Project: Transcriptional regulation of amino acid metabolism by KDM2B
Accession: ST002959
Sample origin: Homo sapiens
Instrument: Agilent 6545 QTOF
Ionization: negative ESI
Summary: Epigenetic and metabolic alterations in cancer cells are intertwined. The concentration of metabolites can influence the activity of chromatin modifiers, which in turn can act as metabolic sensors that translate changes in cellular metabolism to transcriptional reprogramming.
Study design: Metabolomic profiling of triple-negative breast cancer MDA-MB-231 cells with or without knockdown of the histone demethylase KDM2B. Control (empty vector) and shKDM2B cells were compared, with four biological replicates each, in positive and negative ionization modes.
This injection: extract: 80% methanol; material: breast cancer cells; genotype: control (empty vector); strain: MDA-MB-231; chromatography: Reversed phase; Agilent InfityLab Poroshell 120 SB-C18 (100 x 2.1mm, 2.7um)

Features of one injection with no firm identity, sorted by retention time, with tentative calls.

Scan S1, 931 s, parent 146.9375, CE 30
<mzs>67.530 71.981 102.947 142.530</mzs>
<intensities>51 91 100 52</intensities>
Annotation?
Likely inorganic or metal-containing ion. A better scan would help confirm this.

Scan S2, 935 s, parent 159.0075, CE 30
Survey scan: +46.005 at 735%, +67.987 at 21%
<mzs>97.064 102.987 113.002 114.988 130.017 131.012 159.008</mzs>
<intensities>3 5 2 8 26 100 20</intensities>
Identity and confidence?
Ion C9H3O3-, likely [M-H]- of C9H4O3; structure open.

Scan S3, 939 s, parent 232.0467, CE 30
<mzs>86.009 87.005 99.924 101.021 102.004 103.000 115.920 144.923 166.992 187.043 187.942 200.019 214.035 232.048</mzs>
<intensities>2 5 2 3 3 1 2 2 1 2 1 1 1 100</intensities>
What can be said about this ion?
Losses from the precursor: H2O to 214.035, CH4O to 200.019.

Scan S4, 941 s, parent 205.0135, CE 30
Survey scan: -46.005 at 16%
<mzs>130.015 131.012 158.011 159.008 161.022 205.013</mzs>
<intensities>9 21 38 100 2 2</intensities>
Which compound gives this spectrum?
Best ion formula, uncertain: C10H5O5-. Another ion of the same compound would help confirm this.

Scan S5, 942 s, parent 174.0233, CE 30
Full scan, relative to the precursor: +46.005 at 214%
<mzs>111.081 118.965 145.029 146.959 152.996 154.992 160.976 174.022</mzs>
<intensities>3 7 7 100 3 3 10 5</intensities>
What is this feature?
Likely inorganic or metal-containing ion.

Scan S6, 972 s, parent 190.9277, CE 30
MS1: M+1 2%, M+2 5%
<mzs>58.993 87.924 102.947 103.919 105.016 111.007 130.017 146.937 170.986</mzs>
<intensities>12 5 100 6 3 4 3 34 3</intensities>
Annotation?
Likely inorganic or metal-containing ion.

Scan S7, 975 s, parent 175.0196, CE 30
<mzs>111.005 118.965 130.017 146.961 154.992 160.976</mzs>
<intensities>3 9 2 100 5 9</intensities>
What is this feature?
Likely inorganic or metal-containing ion.

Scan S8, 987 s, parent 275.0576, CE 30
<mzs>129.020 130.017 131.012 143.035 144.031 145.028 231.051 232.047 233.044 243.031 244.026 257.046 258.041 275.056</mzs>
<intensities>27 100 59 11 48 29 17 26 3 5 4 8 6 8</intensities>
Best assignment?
Probably not a sample metabolite as such: nickel adduct ion, NiC12H15N3O-.

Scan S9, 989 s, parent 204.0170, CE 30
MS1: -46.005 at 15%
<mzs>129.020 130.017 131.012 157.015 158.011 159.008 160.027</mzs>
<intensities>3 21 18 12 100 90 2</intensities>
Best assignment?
Losses from the precursor: CH2O2 to 158.011, C2H2O3 to 130.017. Ranked ion formulas (unconfirmed): C5H7N3O4P- (80% of fragment height).

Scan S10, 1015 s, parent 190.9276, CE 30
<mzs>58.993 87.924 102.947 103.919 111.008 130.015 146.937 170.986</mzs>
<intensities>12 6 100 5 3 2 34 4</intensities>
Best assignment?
Likely inorganic or metal-containing ion.

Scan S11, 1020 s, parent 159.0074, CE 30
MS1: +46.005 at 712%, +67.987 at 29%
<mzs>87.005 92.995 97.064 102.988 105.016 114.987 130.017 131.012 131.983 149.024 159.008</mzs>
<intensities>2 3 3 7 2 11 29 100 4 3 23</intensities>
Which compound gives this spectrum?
Ion C9H3O3-, likely [M-H]- of C9H4O3; structure open.

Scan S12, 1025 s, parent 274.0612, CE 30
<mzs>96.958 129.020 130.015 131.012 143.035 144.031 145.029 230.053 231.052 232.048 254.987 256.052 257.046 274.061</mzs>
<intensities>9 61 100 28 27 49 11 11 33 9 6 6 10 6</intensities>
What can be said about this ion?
Not annotated.

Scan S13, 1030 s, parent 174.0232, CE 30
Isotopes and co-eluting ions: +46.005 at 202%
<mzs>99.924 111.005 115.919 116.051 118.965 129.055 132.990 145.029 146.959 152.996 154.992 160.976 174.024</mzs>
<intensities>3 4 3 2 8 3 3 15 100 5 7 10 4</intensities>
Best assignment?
Likely inorganic or metal-containing ion.

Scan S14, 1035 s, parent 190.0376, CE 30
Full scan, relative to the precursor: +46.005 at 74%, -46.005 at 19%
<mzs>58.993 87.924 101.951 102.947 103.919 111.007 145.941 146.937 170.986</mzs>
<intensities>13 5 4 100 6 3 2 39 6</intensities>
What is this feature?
Likely inorganic or metal-containing ion.

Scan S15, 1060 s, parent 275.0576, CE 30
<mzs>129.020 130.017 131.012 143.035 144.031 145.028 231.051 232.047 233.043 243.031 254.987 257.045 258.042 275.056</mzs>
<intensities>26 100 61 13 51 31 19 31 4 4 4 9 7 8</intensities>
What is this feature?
Probably not a sample metabolite as such: nickel adduct ion, NiC12H15N3O-.

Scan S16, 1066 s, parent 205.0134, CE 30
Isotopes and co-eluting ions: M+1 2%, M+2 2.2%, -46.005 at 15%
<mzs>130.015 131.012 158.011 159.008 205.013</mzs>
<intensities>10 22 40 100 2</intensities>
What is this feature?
Best ion formula, uncertain: C10H5O5-. Another ion of the same compound would help confirm this.

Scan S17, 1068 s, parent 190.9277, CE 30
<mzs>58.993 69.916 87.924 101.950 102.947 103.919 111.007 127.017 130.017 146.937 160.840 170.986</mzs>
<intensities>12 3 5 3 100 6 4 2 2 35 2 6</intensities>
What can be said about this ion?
Likely inorganic or metal-containing ion.

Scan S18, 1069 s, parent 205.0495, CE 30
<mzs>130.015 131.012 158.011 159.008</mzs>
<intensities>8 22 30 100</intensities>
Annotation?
Ranked ion formulas (unconfirmed): C5H10N4O3P- (85% of fragment height).

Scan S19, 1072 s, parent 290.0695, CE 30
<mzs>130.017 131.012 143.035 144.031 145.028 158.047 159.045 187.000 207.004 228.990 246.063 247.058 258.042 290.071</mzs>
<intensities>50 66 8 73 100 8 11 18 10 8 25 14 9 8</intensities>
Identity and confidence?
No confident match or formula.

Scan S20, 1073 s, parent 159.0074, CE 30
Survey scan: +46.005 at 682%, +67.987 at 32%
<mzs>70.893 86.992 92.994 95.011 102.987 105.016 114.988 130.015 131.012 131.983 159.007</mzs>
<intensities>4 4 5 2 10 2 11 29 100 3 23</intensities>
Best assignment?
Ion C9H3O3-, likely [M-H]- of C9H4O3; structure open.

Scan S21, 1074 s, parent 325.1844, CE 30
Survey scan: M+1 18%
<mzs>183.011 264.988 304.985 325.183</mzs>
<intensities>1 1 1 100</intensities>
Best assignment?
Best ion formula, uncertain: C18H29O3S-. A better scan would help confirm this.

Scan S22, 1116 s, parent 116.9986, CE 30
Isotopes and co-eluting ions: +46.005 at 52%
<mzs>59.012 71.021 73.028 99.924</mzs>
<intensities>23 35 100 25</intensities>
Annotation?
Likely inorganic or metal-containing ion. A better scan would help confirm this.

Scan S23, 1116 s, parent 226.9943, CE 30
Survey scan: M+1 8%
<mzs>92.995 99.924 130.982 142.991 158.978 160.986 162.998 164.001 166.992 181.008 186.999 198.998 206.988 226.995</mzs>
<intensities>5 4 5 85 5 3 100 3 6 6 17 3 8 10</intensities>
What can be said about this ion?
Best ion formula, uncertain: C5H2F7O2-. The call may need more than this one scan.
Peak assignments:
- m/z 92.995 C3F3-
- m/z 142.991 C4F5- loss of CH2F2O2
- m/z 162.998 C4HF6- loss of CHFO2
- m/z 166.992 C3HF6O- loss of C2HFO
- m/z 206.988 C5HF6O2- loss of HF
- m/z 226.995 C5H2F7O2- precursor
Ranked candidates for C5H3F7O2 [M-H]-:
- 3,3,4,4,5,5,5-heptafluoropentanoic acid, O=C(O)CC(F)(F)C(F)(F)C(F)(F)F: 0.30
- 3,4,4,4-tetrafluoro-3-(trifluoromethyl)butanoic acid, O=C(O)CC(F)(C(F)(F)F)C(F)(F)F: 0.03
- not listed: 0.67

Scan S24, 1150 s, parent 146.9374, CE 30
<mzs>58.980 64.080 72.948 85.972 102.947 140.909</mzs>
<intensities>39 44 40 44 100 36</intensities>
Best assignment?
Likely inorganic or metal-containing ion.

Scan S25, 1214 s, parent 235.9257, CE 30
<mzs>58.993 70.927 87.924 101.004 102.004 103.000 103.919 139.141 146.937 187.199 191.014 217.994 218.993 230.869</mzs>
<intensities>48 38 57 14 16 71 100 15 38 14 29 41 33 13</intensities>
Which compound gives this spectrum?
Probably not a sample metabolite as such: iron adduct ion, FeC4H4O8-.

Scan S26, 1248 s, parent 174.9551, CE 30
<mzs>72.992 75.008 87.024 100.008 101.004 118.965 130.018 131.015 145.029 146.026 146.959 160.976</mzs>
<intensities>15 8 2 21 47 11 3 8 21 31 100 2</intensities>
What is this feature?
Losses from the precursor: CO to 146.959.

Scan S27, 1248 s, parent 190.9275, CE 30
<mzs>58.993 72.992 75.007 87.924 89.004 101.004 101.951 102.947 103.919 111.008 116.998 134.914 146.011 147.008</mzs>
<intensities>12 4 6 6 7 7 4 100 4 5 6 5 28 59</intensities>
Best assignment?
Likely inorganic or metal-containing ion. A better scan would help confirm this.

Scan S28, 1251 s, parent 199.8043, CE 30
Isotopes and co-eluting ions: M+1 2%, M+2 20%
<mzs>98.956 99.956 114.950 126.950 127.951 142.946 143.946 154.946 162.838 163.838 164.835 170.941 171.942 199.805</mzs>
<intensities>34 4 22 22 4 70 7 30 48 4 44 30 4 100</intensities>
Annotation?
Likely inorganic or metal-containing ion.

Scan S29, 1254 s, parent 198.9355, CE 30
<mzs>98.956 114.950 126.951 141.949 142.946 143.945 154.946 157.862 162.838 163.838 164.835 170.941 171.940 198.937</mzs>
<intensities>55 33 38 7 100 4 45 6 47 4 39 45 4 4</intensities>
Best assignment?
Likely inorganic or metal-containing ion.
